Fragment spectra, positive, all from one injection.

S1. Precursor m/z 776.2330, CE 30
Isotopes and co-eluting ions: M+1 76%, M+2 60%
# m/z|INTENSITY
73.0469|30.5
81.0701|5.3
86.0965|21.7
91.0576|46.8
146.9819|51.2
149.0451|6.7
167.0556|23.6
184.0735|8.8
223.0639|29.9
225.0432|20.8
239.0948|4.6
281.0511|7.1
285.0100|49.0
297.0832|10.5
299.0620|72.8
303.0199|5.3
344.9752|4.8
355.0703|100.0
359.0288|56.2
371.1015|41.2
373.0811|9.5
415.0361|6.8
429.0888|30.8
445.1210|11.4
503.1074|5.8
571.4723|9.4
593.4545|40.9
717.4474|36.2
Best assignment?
Likely siloxane background ion. Confidence 0.95. Eluted at 4.2 min.

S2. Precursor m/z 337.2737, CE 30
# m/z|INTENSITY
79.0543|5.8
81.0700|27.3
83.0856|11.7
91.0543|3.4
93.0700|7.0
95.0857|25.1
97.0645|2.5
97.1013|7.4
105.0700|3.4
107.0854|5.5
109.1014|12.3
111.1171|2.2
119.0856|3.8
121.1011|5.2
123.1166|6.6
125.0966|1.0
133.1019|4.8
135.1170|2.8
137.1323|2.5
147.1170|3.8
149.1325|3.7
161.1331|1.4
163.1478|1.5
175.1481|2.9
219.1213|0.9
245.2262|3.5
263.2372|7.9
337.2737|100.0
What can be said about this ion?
Likely formula C21H38O4 ([M+H-H2O]+, ion C21H37O3+). Confidence 0.88. Eluted at 4.6 min.
Annotated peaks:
  337.2737 C21H37O3+ (precursor)
  263.2372 C18H31O+ (C3H6O2 lost)
  245.2262 C18H29+ (C3H8O3 lost)
  175.1481 C13H19+
  163.1478 C12H19+
  161.1331 C12H17+
  149.1325 C11H17+
  147.1170 C11H15+
  137.1323 C10H17+
  135.1170 C10H15+
  133.1019 C10H13+
  123.1166 C9H15+
  121.1011 C9H13+
  119.0856 C9H11+
  111.1171 C8H15+
  109.1014 C8H13+
  107.0854 C8H11+
  105.0700 C8H9+
  97.1013 C7H13+
  97.0645 C6H9O+
  95.0857 C7H11+
  93.0700 C7H9+
  91.0543 C7H7+
  83.0856 C6H11+
  81.0700 C6H9+
  79.0543 C6H7+

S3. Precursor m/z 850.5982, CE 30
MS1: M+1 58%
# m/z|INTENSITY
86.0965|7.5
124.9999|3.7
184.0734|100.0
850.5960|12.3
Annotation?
Likely formula C48H84NO9P ([M+H]+, ion C48H85NO9P+). Class: Glycerophospholipids. Confidence 0.89. Eluted at 4.3 min.
Annotated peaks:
  850.5960 C48H85NO9P+ (precursor)
  184.0734 C5H15NO4P+
  86.0965 C5H12N+

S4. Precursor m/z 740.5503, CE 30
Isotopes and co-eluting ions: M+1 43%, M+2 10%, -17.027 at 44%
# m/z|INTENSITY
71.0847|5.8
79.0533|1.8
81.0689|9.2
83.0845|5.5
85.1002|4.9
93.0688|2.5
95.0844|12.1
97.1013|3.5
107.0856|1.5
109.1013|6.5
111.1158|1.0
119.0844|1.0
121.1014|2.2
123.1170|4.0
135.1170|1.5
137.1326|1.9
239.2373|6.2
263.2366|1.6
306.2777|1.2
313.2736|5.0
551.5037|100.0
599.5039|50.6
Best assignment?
Low-mass fragments fit 109.1013 C8H13+. Formula candidates: C42H78NO7S+ (67% of fragment height). Eluted at 4.8 min.

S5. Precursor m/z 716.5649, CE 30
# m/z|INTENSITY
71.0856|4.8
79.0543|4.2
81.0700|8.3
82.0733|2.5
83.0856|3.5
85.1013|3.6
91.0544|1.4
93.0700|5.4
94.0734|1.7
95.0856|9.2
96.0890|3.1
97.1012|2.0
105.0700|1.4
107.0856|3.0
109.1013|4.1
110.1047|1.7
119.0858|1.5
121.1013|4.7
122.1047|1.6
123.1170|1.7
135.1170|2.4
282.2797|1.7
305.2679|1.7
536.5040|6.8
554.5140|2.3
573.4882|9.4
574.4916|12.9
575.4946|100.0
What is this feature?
Low-mass fragments fit 95.0856 C7H11+, 93.0700 C7H9+, 81.0700 C6H9+. The spectrum may be mixed. Eluted at 4.7 min.

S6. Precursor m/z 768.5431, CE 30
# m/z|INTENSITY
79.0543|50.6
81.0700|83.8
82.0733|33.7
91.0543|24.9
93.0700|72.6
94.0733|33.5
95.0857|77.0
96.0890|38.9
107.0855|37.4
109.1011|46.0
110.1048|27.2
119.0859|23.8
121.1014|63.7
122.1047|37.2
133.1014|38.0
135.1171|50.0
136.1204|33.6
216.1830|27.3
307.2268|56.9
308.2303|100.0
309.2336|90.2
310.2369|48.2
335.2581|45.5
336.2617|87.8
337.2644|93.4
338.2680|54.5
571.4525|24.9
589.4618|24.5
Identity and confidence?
Low-mass fragments fit 135.1171 C10H15+, 133.1014 C10H13+, 121.1014 C9H13+, 119.0859 C9H11+, 109.1011 C8H13+, 107.0855 C8H11+, 95.0857 C7H11+, 93.0700 C7H9+, 91.0543 C7H7+, 81.0700 C6H9+, 79.0543 C6H7+. Possible markers: 91.0543 (benzyl or tropylium). Eluted at 3.9 min.

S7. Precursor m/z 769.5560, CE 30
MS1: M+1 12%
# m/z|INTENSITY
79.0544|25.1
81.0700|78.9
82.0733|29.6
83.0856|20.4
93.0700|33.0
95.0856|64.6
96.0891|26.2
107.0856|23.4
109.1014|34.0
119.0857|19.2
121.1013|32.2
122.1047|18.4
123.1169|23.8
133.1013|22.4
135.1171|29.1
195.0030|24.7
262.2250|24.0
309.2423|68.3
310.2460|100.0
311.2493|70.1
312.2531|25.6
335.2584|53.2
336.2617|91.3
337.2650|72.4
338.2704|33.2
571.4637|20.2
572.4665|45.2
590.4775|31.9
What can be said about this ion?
Low-mass fragments fit 135.1171 C10H15+, 133.1013 C10H13+, 123.1169 C9H15+, 121.1013 C9H13+, 119.0857 C9H11+, 109.1014 C8H13+, 107.0856 C8H11+, 95.0856 C7H11+, 93.0700 C7H9+, 83.0856 C6H11+, 81.0700 C6H9+, 79.0544 C6H7+. Eluted at 4.2 min.

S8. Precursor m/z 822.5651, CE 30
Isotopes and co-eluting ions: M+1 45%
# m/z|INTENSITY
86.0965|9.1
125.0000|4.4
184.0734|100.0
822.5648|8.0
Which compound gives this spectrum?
Likely formula C46H80NO9P ([M+H]+, ion C46H81NO9P+). Class: Glycerophospholipids. Confidence 0.90. Eluted at 4.4 min.
Annotated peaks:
  822.5648 C46H81NO9P+ (precursor)
  184.0734 C5H15NO4P+
  125.0000 C2H6O4P+
  86.0965 C5H12N+

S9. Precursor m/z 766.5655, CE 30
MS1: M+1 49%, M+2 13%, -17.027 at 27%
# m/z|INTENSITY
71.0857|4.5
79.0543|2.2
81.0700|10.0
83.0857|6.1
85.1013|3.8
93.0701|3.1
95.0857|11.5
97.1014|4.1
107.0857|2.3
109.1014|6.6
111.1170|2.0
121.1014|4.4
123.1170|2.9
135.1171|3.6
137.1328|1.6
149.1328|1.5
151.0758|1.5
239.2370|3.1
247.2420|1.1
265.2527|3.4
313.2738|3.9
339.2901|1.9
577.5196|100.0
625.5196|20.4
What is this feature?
Low-mass fragments fit 109.1014 C8H13+, 95.0857 C7H11+, 83.0857 C6H11+, 81.0700 C6H9+. Eluted at 4.9 min.

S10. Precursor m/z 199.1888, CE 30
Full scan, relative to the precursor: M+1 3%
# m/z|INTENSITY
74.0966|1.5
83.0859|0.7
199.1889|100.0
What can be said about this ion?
Ion formula probably C12H24NO+. What was isolated is the M+1 isotope of that ion. Confidence 0.83. Eluted at 4.1 min.

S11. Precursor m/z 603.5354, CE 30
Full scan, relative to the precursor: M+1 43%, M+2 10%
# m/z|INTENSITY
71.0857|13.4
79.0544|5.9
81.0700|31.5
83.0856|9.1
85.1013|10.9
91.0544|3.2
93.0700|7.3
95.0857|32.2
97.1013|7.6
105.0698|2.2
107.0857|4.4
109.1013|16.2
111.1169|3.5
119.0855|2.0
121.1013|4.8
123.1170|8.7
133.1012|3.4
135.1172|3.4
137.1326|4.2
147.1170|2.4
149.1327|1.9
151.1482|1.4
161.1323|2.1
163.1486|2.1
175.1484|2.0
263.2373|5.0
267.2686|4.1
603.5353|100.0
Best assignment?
Likely formula C39H72O5 ([M+H-H2O]+, ion C39H71O4+). Class: Glycerolipids. Confidence 0.88. Eluted at 4.9 min.
Annotated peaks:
  603.5353 C39H71O4+ (precursor)
  267.2686 C18H35O+
  263.2373 C18H31O+
  175.1484 C13H19+
  163.1486 C12H19+
  161.1323 C12H17+
  151.1482 C11H19+
  149.1327 C11H17+
  147.1170 C11H15+
  137.1326 C10H17+
  135.1172 C10H15+
  133.1012 C10H13+
  123.1170 C9H15+
  121.1013 C9H13+
  119.0855 C9H11+
  111.1169 C8H15+
  109.1013 C8H13+
  107.0857 C8H11+
  105.0698 C8H9+
  97.1013 C7H13+
  95.0857 C7H11+
  93.0700 C7H9+
  91.0544 C7H7+
  85.1013 C6H13+
  83.0856 C6H11+
  81.0700 C6H9+
  79.0544 C6H7+
  71.0857 C5H11+

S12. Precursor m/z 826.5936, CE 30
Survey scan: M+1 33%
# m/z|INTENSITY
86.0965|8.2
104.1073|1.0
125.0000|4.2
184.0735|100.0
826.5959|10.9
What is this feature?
Probably PC 38:4;O, C46H84NO9P, as [M+H]+. Confidence 0.79. Eluted at 3.9 min.
Annotated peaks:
  826.5959 C46H85NO9P+ (precursor)
  184.0735 C5H15NO4P+
  125.0000 C2H6O4P+
  86.0965 C5H12N+

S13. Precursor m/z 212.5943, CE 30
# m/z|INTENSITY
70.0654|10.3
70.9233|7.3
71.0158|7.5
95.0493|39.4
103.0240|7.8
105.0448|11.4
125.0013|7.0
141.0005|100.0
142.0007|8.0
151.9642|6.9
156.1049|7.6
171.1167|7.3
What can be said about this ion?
No confident match or formula. Eluted at 3.9 min.

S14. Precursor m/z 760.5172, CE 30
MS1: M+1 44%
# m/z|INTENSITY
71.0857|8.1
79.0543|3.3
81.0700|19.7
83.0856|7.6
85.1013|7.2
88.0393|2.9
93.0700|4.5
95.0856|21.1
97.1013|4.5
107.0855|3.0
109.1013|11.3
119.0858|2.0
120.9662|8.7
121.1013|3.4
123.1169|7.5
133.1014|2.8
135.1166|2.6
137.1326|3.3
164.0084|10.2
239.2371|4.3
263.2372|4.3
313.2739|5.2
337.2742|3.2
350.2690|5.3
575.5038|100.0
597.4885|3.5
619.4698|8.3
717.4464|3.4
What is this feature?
Low-mass fragments fit 123.1169 C9H15+, 109.1013 C8H13+, 95.0856 C7H11+, 85.1013 C6H13+, 83.0856 C6H11+, 81.0700 C6H9+, 71.0857 C5H11+. Eluted at 4.4 min.

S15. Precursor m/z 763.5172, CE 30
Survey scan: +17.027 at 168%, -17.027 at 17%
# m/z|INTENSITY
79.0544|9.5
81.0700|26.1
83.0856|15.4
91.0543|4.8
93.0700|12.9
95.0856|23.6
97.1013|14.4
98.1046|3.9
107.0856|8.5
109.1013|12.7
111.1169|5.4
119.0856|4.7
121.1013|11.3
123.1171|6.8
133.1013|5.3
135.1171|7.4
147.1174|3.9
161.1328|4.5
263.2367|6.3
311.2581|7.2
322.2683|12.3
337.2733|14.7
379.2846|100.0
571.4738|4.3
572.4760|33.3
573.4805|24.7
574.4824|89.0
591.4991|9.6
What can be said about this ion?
Low-mass fragments fit 135.1171 C10H15+, 133.1013 C10H13+, 123.1171 C9H15+, 121.1013 C9H13+, 111.1169 C8H15+, 109.1013 C8H13+, 107.0856 C8H11+, 97.1013 C7H13+, 95.0856 C7H11+, 93.0700 C7H9+, 83.0856 C6H11+, 81.0700 C6H9+, 79.0544 C6H7+. Eluted at 4.0 min.

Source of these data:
Source: Arabidopsis thaliana
MS platform: Thermo Q Exactive HF hybrid Orbitrap
Method: lipidomics, CSH C18, positive mode
Material: plant tissue
Project: Arabidopsis Nit1 knockout metabolomics
Accession: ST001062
